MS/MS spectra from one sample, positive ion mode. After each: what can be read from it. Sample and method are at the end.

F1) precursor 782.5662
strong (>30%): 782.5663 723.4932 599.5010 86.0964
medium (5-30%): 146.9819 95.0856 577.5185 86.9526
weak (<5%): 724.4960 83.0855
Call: Neutral losses: C3H9N to 723.4932. Main product ions: 723.4932 C39H73NaO8P+, 599.5010 C37H68NaO4+, 86.0964 C5H12N+. Best ion formula, uncertain: C42H82NNaO8P+.

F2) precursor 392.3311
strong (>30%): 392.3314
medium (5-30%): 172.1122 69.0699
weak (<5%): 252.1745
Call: Peaks explained: 252.1745 C18H22N+, 172.1122 C12H14N+, 69.0699 C5H9+. Best ion formula, uncertain: C28H42N+.
Possible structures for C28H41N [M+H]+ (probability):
- CC(C)C(C)C=CC(C)C1CCC2C3=C(CCC21C)C1(C)CCC(=N)C=C1C=C3 (in silico), p=0.12
- none of these, p=0.88

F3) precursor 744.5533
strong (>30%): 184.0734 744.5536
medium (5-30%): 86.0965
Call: Assigned ions: 184.0734 C5H15NO4P+, 86.0965 C5H12N+. C41H79NO8P+; most likely C41H78NO8P as [M+H]+. No structure assigned.

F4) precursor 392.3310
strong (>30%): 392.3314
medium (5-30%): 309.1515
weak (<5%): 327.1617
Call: Best ion formula, uncertain: C28H42N+. A better scan would help confirm this.

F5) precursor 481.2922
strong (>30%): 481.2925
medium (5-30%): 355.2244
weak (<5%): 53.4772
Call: The ion is C28H42NaO5+. Another ion of the same compound would help confirm this.

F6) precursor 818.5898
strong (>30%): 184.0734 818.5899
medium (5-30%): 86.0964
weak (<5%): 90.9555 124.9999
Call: Fragment formulas: 184.0734 C5H15NO4P+, 124.9999 C2H6O4P+, 86.0964 C5H12N+. Probably PC 36:2;O2, C44H84NO10P, as [M+H]+.

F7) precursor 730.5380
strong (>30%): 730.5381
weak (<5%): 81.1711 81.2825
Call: The ion is C40H77NO8P+. A better scan would help confirm this.

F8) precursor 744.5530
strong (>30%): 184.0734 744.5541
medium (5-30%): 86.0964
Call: Main product ions: 184.0734 C5H15NO4P+, 86.0964 C5H12N+. C41H79NO8P+; most likely C41H78NO8P as [M+H]+. No structure assigned.

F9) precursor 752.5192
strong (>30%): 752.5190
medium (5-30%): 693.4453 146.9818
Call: Neutral losses: C3H9N to 693.4453. Main product ions: 693.4453 C37H67NaO8P+, 146.9818 C2H5NaO4P+. Tentatively the lipid PC 32:2 (C40H76NO8P, [M+Na]+).

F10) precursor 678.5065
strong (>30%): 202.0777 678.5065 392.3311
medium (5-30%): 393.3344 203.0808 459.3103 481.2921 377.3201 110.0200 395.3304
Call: C36H73NO8P+; most likely C36H72NO8P as [M+H]+. No structure assigned. Class: Glycerophospholipids. A better scan would help confirm this.

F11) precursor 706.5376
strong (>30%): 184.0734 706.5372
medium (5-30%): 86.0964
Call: Main product ions: 184.0734 C5H15NO4P+, 86.0964 C5H12N+. [M+H]+ of PC 30:0, C38H76NO8P.

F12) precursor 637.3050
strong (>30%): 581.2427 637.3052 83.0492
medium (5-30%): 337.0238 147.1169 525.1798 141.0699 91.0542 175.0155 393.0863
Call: Neutral losses: C4H8 to 581.2427. Peaks explained: 581.2427 C29H43O8P2+, 337.0238 C11H15O8P2+, 83.0492 C5H7O+. Best ion formula, uncertain: C33H51O8P2+.
Possible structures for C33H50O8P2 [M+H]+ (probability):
- CC(C)(C)c1ccc(OP2(=O)OCC3(CO2)COP(=O)(Oc2ccc(C(C)(C)C)cc2C(C)(C)C)OC3)c(C(C)(C)C)c1, p=0.49
- none of these, p=0.51

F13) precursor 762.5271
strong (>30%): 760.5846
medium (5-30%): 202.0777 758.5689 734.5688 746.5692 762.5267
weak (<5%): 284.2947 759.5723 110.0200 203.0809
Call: The ion is C40H77NO10P+. A better scan would help confirm this. Some main peaks are unassigned, so the spectrum may be mixed.

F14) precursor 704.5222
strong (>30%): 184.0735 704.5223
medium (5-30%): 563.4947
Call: [M+H]+ of PC 30:1, C38H74NO8P.

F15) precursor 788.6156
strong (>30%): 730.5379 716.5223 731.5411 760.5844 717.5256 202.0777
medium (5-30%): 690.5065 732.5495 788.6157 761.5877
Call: Neutral losses: C2H4 to 760.5844. [M+H]+ of PC 36:1, C44H86NO8P. A better scan would help confirm this.

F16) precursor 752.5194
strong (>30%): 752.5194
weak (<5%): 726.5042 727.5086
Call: C40H76NNaO8P+; most likely C40H76NO8P as [M+Na]+. No structure assigned. Class: Glycerophospholipids. A better scan would help confirm this.

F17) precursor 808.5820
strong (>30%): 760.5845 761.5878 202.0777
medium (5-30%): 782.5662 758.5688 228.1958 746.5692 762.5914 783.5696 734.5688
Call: Best ion formula, uncertain: C44H84NNaO8P+. A better scan would help confirm this.

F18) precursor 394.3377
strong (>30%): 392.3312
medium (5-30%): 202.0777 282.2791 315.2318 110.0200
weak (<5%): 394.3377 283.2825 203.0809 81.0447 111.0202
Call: Best ion formula, uncertain: C28H42N+. The selected precursor is its M+2 isotope peak.

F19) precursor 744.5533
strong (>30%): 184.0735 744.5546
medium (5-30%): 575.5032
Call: Main product ions: 575.5032 C37H67O4+, 184.0735 C5H15NO4P+. C41H79NO8P+; most likely C41H78NO8P as [M+H]+. No structure assigned.

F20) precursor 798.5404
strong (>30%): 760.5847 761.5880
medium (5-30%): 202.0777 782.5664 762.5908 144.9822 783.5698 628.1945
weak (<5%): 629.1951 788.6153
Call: Best ion formula, uncertain: C42H82KNO8P+. Another ion of the same compound would help confirm this. Some main peaks are unassigned, so the spectrum may be mixed.

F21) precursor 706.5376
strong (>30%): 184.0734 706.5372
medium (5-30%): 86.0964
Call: Main product ions: 184.0734 C5H15NO4P+, 86.0964 C5H12N+. [M+H]+ of PC 30:0, C38H76NO8P.

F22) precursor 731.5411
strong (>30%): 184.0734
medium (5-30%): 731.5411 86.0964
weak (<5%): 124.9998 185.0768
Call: The ion is C40H77NO8P+. Class: Glycerophospholipids. The selected precursor is its M+1 isotope peak.

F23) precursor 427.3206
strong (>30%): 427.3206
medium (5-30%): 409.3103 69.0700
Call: Neutral losses: H2O to 409.3103. The ion is C28H43O3+.

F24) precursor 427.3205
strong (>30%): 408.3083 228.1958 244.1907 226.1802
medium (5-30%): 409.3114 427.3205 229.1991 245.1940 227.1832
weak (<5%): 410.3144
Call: The ion is C28H43O3+. A better scan would help confirm this. Some main peaks are unassigned, so the spectrum may be mixed.

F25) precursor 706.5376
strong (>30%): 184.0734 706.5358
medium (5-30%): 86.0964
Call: Fragment formulas: 184.0734 C5H15NO4P+, 86.0964 C5H12N+. [M+H]+ of PC 30:0, C38H76NO8P.

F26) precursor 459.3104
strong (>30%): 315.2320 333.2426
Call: Fragment formulas: 333.2426 C21H33O3+, 315.2320 C21H31O2+. The ion is C28H43O5+.

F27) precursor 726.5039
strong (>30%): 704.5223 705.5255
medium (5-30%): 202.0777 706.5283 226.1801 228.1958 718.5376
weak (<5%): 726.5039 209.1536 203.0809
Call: The ion is C38H74NNaO8P+. A better scan would help confirm this. Some main peaks are unassigned, so the spectrum may be mixed.

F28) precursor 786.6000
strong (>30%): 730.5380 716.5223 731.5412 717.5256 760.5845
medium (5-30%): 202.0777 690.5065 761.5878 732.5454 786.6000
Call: Neutral losses: C4H8 to 730.5380. The ion is C44H85NO8P+. Class: Glycerophospholipids. A better scan would help confirm this.

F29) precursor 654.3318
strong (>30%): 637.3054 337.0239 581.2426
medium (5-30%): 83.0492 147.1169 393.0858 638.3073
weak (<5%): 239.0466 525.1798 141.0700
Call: Neutral losses: NH3 to 637.3054. Assigned ions: 637.3054 C33H51O8P2+, 581.2426 C29H43O8P2+, 393.0858 C15H23O8P2+, 337.0239 C11H15O8P2+, 147.1169 C11H15+, 83.0492 C5H7O+. Tentatively CC(C)(C)c1ccc(OP2(=O)OCC3(CO2)COP(=O)(Oc2ccc(C(C)(C)C)cc2C(C)(C)C)OC3)c(C(C)(C)C)c1 (C33H50O8P2, [M+NH4]+).
Possible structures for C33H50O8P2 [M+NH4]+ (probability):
- CC(C)(C)c1ccc(OP2(=O)OCC3(CO2)COP(=O)(Oc2ccc(C(C)(C)C)cc2C(C)(C)C)OC3)c(C(C)(C)C)c1, p=0.50
- none of these, p=0.50

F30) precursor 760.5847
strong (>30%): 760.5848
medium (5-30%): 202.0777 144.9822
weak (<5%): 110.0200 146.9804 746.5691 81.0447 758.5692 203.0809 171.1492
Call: The ion is C42H83NO8P+. A better scan would help confirm this.

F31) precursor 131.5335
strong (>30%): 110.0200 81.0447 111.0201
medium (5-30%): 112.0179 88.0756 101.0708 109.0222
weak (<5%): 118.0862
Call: No confident formula. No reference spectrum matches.

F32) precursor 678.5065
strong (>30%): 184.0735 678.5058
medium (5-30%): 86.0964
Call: Peaks explained: 184.0735 C5H15NO4P+, 86.0964 C5H12N+. C36H73NO8P+; most likely C36H72NO8P as [M+H]+. No structure assigned.

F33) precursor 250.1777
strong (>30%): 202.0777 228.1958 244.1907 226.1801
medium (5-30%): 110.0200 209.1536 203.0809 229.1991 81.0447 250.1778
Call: The ion is C13H25NNaO2+. Another ion of the same compound would help confirm this. Some main peaks are unassigned, so the spectrum may be mixed.

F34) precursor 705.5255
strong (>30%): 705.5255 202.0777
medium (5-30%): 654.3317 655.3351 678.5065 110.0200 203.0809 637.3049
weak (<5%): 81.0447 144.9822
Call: [M+H]+ of PC 30:1, C38H74NO8P. The selected precursor is its M+1 isotope peak.
